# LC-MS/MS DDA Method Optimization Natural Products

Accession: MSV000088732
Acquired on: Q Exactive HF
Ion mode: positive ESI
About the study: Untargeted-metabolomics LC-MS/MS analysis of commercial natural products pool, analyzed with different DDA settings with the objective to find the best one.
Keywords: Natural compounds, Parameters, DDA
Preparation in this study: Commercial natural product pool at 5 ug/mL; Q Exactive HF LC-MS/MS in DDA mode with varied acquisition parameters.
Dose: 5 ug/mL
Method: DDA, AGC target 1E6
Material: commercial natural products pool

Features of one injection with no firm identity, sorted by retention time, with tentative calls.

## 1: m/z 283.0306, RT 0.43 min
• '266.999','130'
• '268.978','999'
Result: Reads as inorganic or metal-containing ion. Confidence 0.80.

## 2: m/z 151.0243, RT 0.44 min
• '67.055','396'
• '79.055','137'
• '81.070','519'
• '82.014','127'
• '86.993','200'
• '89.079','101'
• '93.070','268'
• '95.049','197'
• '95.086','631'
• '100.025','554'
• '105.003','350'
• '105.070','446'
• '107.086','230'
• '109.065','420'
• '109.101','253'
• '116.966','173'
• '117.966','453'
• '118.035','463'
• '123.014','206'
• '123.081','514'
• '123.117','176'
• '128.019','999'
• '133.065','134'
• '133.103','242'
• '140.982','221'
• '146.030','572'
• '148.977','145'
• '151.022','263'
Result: Unknown.

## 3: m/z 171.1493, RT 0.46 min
• '55.055','85' "C4H7+ (loss of C5H12N2O)"
• '72.045','844' "C3H6NO+ (loss of C6H13N)"
• '83.086','268' "C6H11+ (loss of C3H8N2O)"
• '89.071','999' "C3H9N2O+ (loss of C6H10)"
• '125.961','49'
• '148.977','149'
• '171.149','874' "C9H19N2O+ (precursor)"
Result: C9H19N2O+; most likely C9H18N2O as [M+H]+. No structure assigned. Confidence 0.89.
Structure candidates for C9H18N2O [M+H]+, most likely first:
3-Cyclohexyl-1,1-dimethylurea, CN(C)C(=O)NC1CCCCC1: 0.14
something else: 0.86

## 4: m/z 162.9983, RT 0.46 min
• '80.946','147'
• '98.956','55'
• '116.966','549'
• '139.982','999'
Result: Reads as inorganic or metal-containing ion. Confidence 0.80.

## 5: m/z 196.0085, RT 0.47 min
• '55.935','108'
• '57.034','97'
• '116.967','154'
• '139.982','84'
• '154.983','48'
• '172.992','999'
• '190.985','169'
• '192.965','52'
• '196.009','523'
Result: Reads as inorganic or metal-containing ion. Confidence 0.80.

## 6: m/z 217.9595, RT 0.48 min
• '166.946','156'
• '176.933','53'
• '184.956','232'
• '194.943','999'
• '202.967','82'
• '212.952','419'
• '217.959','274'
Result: Reads as inorganic or metal-containing ion. Confidence 0.80.

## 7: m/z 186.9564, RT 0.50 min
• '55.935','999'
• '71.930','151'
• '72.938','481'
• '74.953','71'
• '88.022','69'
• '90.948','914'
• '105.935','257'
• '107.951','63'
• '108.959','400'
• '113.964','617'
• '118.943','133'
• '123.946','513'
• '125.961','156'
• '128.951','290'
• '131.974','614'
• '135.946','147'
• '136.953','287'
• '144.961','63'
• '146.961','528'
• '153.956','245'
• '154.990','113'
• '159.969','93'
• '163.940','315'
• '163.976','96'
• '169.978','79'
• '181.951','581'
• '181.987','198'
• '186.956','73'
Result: Reads as inorganic or metal-containing ion. Confidence 0.80.

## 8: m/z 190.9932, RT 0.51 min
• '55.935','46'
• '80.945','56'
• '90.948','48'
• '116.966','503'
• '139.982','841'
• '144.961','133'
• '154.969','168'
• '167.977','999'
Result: Reads as inorganic or metal-containing ion. Confidence 0.80.

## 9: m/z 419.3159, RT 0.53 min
• '57.071','466' "C4H9+"
• '71.086','999' "C5H11+"
• '85.102','470' "C6H13+"
• '149.023','781' "C8H5O3+"
• '219.947','61'
Result: C26H43O4+; most likely C26H42O4 as [M+H]+. No structure assigned. Confidence 0.98.
Structure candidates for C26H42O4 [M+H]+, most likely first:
Diisononyl phthalate, CC(C)CCCCCCOC(=O)c1ccccc1C(=O)OCCCCCCC(C)C: 0.30
Bis(3,5,5-trimethylhexyl) phthalate, CC(CCOC(=O)c1ccccc1C(=O)OCCC(C)CC(C)(C)C)CC(C)(C)C: 0.05
bis(2,4-dimethylheptyl) benzene-1,2-dicarboxylate, CCCC(C)CC(C)COC(=O)c1ccccc1C(=O)OCC(C)CC(C)CCC: 0.03
something else: 0.62

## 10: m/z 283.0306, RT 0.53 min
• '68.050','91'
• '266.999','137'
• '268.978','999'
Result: Reads as inorganic or metal-containing ion. Confidence 0.80.

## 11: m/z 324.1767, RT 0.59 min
• '68.050','47' "C4H6N+"
• '84.045','73' "C4H6NO+"
• '102.055','144' "C4H8NO2+"
• '115.039','85' "C5H7O3+"
• '144.066','152' "C6H10NO3+ (loss of C6H16N2O4)"
• '145.097','105' "C6H13N2O2+ (loss of C6H13NO5)"
• '162.076','287' "C6H12NO4+ (loss of C6H14N2O3)"
• '163.108','999' "C6H15N2O3+ (loss of C6H11NO4)"
• '205.118','52' "C8H17N2O4+ (loss of C4H9NO3)"
Result: C12H26N3O7+; most likely C12H25N3O7 as [M+H]+. No structure assigned. Confidence 0.99.
Structure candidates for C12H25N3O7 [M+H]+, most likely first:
4-O-(6-Amino-6-deoxy-glucopyranosyl)-2-deoxy-streptamine, NCC1OC(OC2C(N)CC(N)C(O)C2O)C(O)C(O)C1O: 0.27
Paromamine, NC1CC(N)C(OC2OC(CO)C(O)C(O)C2N)C(O)C1O: 0.21
Tobramycin, fragment AB or degraded, NC1CC(N)C(OC2OC(CO)C(O)C(N)C2O)C(O)C1O: 0.10
something else: 0.42

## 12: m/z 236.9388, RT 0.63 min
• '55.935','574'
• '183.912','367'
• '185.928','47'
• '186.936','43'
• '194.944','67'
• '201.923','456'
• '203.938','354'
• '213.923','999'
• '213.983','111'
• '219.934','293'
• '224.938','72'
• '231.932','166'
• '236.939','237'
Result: Reads as inorganic or metal-containing ion. Confidence 0.80.

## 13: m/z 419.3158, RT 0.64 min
• '57.071','452' "C4H9+"
• '71.086','999' "C5H11+"
• '85.102','472' "C6H13+"
• '149.023','795' "C8H5O3+"
• '219.949','53'
Result: C26H43O4+; most likely C26H42O4 as [M+H]+. No structure assigned. Class: Benzene and substituted derivatives. Confidence 0.98.
Structure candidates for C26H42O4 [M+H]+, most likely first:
Diisononyl phthalate, CC(C)CCCCCCOC(=O)c1ccccc1C(=O)OCCCCCCC(C)C: 0.30
Bis(3,5,5-trimethylhexyl) phthalate, CC(CCOC(=O)c1ccccc1C(=O)OCCC(C)CC(C)(C)C)CC(C)(C)C: 0.05
bis(2,4-dimethylheptyl) benzene-1,2-dicarboxylate, CCCC(C)CC(C)COC(=O)c1ccccc1C(=O)OCC(C)CC(C)CCC: 0.03
something else: 0.62

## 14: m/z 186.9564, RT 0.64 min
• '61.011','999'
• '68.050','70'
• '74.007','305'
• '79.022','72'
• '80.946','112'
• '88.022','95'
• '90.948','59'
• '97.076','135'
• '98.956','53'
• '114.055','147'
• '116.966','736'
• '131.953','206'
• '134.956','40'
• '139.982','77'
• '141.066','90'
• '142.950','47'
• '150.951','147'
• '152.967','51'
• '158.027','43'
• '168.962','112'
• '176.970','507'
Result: Reads as inorganic or metal-containing ion. This scan alone may not settle the call. Confidence 0.78.

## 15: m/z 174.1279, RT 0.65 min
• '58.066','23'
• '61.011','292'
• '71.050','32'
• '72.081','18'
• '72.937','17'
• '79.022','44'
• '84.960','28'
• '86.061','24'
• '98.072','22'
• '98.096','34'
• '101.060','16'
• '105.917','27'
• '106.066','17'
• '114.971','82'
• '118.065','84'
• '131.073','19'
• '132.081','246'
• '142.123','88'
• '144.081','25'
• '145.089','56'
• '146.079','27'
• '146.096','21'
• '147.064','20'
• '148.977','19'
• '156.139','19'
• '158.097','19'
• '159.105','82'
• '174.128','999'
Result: C12H16N+; most likely C12H15N as [M+H]+. No structure assigned.

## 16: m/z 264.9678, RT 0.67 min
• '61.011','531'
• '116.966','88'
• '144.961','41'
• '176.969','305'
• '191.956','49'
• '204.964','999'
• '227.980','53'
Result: Reads as inorganic or metal-containing ion. Confidence 0.80.

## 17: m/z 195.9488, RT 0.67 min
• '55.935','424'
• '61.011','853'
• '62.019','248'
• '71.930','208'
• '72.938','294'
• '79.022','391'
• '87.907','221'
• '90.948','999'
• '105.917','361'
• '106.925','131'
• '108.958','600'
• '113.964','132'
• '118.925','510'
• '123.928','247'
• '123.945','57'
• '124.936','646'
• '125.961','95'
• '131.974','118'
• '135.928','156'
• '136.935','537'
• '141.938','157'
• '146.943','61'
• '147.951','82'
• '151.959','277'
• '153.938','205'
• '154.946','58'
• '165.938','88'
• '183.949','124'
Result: Reads as inorganic or metal-containing ion. Confidence 0.80.

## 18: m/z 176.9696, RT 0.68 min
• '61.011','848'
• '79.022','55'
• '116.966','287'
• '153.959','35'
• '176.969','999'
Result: Reads as inorganic or metal-containing ion. Confidence 0.80.

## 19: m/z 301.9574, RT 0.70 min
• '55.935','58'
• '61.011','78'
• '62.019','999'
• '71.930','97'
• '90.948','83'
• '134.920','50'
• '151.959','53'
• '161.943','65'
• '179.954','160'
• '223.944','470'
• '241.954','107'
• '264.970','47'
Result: Reads as inorganic or metal-containing ion. Confidence 0.80.
